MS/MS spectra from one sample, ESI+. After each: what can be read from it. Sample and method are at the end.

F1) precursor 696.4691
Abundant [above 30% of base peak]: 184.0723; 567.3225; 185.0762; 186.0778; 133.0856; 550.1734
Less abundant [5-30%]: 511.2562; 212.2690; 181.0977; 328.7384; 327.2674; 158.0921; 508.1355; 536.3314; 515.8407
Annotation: Low-mass fragments fit 158.0921 C6H12N3O2+, 133.0856 C6H13O3+. Often a marker: 133.0856 (polyethylene glycol unit); isomers are possible. Eluted at 49.0 min.

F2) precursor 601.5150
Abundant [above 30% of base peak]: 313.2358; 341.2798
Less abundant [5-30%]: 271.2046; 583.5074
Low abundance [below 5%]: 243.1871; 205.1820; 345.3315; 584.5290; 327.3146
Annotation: Tentative composition C39H69O4+. Eluted at 49.1 min.
Peak formulas, by exact mass: m/z 271.2046 C19H27O+; m/z 313.2358 C18H33O4+; m/z 583.5074 C39H67O3+ (H2O lost)

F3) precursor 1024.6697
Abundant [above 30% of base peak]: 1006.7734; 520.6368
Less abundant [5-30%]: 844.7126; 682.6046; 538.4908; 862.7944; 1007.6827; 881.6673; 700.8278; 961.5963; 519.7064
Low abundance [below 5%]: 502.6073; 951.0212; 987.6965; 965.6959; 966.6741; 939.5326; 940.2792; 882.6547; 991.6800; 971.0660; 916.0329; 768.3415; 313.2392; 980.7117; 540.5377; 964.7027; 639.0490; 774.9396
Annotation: Tentative composition C52H98NO18+. A better scan would help confirm this. Some main peaks are unassigned, so the spectrum may be mixed. Eluted at 49.2 min.

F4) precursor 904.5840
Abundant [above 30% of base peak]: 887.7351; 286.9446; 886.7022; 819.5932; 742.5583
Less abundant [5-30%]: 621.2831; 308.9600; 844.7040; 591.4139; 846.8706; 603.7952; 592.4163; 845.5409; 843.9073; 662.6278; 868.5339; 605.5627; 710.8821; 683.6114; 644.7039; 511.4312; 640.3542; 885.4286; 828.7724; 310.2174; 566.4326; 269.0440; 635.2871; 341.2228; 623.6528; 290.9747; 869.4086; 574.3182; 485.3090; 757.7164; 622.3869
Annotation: Tentative composition C47H87NO13P+. Eluted at 49.2 min.

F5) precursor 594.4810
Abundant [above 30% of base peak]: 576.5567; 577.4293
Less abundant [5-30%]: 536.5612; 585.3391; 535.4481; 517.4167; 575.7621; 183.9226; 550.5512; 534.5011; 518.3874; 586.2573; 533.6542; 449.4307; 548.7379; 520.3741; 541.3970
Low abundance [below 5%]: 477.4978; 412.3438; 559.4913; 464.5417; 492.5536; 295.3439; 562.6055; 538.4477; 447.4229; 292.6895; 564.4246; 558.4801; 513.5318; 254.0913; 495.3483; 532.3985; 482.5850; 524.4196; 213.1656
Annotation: Composition C32H69NO6P+; not identified further. A better scan would help confirm this. Eluted at 49.3 min.

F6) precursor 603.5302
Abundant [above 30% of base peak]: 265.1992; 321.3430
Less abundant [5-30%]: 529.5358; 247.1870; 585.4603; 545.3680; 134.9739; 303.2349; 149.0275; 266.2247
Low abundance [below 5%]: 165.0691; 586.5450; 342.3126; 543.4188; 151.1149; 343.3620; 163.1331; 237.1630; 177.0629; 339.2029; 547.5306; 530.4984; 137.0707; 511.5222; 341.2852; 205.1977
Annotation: Composition C39H71O4+; not identified further. A better scan would help confirm this. Eluted at 49.3 min.

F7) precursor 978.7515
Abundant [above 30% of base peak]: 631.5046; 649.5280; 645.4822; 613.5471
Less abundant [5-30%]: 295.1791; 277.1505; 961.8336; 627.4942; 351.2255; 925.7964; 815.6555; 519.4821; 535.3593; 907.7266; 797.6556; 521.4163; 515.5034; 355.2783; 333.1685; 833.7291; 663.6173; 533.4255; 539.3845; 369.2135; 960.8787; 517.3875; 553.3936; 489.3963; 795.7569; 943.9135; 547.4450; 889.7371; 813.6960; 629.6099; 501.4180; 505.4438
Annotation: Tentative composition C57H104NO11+. A better scan would help confirm this. Eluted at 49.4 min.

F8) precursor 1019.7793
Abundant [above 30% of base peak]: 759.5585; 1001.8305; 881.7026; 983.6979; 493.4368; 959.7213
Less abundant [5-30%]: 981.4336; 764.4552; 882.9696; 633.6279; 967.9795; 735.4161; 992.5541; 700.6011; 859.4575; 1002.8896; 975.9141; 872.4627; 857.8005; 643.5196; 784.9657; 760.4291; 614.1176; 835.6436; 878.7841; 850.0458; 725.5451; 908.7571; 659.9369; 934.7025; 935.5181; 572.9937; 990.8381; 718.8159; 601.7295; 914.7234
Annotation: Tentative composition C59H107N2O11+. This ion alone may not settle the call. Eluted at 49.4 min.

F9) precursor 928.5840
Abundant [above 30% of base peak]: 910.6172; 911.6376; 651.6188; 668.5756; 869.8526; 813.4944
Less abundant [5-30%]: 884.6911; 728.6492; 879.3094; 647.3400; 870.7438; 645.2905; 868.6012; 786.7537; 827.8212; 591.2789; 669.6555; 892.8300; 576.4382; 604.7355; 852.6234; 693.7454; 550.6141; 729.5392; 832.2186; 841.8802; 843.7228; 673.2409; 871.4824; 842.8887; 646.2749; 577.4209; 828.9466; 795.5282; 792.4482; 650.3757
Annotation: Tentative composition C49H87NO13P+. Eluted at 49.5 min.

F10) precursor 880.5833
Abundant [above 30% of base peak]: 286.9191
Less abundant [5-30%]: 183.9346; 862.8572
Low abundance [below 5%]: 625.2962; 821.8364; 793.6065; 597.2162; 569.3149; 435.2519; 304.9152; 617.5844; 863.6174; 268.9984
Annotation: Tentative composition C45H87NO13P+. This ion alone may not settle the call. Some main peaks are unassigned, so the spectrum may be mixed. Eluted at 49.5 min.

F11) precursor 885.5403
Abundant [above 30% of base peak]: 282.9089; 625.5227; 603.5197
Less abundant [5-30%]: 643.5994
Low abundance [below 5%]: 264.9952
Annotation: C45H83NaO13P+; most likely C45H83O13P as [M+Na]+. No structure assigned. A better scan would help confirm this. Eluted at 49.6 min.
Peak formulas, by exact mass: m/z 282.9089 C3HNaO12P+

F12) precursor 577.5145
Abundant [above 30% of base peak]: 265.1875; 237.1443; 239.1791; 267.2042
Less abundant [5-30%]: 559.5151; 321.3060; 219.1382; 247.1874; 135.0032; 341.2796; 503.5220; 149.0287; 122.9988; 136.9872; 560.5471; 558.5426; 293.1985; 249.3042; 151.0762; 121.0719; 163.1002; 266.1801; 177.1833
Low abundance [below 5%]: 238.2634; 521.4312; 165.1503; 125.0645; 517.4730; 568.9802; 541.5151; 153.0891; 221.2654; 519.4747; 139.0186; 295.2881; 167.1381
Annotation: Composition C37H69O4+; not identified further. A better scan would help confirm this. Eluted at 49.7 min.

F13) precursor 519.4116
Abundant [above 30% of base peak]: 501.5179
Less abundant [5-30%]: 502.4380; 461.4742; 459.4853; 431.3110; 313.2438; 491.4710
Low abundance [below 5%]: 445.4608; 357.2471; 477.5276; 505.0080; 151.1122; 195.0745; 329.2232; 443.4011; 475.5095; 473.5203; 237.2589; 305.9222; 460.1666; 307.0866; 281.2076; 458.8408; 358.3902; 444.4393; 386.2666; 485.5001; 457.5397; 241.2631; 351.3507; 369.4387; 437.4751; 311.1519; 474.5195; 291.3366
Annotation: Tentative composition C31H55N2O4+. A better scan would help confirm this. Eluted at 49.7 min.

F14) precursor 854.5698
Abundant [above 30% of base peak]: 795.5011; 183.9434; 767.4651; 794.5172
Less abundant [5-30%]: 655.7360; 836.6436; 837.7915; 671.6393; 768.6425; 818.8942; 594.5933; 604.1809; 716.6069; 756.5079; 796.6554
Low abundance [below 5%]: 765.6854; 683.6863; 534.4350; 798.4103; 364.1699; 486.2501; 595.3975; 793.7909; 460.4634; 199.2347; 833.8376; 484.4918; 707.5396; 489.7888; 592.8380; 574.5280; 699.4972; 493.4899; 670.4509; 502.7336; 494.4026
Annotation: Tentative composition C43H85NO13P+. This ion alone may not settle the call. Eluted at 49.8 min.
Peak formulas, by exact mass: m/z 534.4350 C29H60NO7+; m/z 594.5933 C42H76N+; m/z 767.4651 C38H72O13P+ (C5H13N lost); m/z 794.5172 C40H77NO12P+ (C3H8O lost); m/z 795.5011 C40H76O13P+ (C3H9N lost)

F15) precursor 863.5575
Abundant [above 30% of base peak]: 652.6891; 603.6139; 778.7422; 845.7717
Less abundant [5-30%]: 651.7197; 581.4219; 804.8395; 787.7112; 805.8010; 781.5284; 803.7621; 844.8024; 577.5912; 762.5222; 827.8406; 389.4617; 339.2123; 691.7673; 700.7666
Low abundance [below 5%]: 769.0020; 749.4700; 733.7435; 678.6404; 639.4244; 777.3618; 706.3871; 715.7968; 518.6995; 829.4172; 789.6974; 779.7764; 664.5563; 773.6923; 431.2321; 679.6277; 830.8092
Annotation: Tentative composition C45H84O13P+. This ion alone may not settle the call. Some main peaks are unassigned, so the spectrum may be mixed. Eluted at 49.8 min.

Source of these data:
Species: Homo sapiens
Mass spectrometer: LTQ Orbitrap Velos
Sample: method: lipidomics, positive mode; time: 7 hours; material: Calu-3 2B4 cells; treatment: MERS-CoV delta4b mutant infection
Dataset: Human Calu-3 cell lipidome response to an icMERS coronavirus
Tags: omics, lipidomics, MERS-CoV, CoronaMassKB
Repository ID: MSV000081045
